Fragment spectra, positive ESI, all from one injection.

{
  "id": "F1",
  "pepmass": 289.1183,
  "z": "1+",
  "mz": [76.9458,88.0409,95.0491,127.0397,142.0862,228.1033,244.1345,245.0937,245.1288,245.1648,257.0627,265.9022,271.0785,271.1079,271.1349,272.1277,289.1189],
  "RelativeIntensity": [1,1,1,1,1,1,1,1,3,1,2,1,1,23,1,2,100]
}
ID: Ion formula probably C15H17N2O4+. Another ion of the same compound would help confirm this. Retention 96 s.
Annotated peaks: 289.1189 precursor; 271.1079 C15H15N2O3+ (loss of H2O); 245.1288 C14H17N2O2+ (loss of CO2)

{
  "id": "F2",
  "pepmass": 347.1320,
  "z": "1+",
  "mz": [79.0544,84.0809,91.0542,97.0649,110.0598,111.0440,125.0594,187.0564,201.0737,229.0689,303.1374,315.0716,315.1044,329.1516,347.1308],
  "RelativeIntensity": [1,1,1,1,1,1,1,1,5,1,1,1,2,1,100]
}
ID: Mass differences fit C6H10O4 to 201.0737. By mass alone: 125.0594 C7H9O2+, 111.0440 C6H7O2+, 110.0598 C6H8NO+, 97.0649 C6H9O+, 91.0542 C7H7+, 84.0809 C5H10N+, 79.0544 C6H7+. Commonly read as 91.0542 (benzyl or tropylium), though other structures fit. Retention 101 s.

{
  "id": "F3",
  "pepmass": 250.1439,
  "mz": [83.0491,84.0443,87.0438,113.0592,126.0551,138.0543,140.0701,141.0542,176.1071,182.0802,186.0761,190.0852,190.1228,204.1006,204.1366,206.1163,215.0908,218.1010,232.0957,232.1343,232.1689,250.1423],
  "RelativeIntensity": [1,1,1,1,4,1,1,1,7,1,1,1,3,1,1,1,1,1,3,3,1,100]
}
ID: Mass differences fit H2O to 232.1343, C2H4O2 to 190.1228. Tentative formulas, best first: C14H20NO3+ (38% of fragment height). The first would be C14H19NO3 as [M+H]+. Under C14H20NO3+: assigned ions: 232.1343 C14H18NO2+, 190.1228 C12H16NO+, 176.1071 C11H14NO+, 141.0542 C7H9O3+, 140.0701 C7H10NO2+, 138.0543 C7H8NO2+, 126.0551 C6H8NO2+, 113.0592 C6H9O2+, 87.0438 C4H7O2+, 84.0443 C4H6NO+, 83.0491 C5H7O+. Retention 98 s.

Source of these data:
Instrument: Q Exactive
Study design: Environmental dissolved organic matter (DOM) samples were collected from coral reefs in Mo'orea, Polynesia in 2021, apparently in a diel sampling design.
Material: DOM standard
Run type: standard
Project: Moorea2021 Diel PearlJam Recharge
Repository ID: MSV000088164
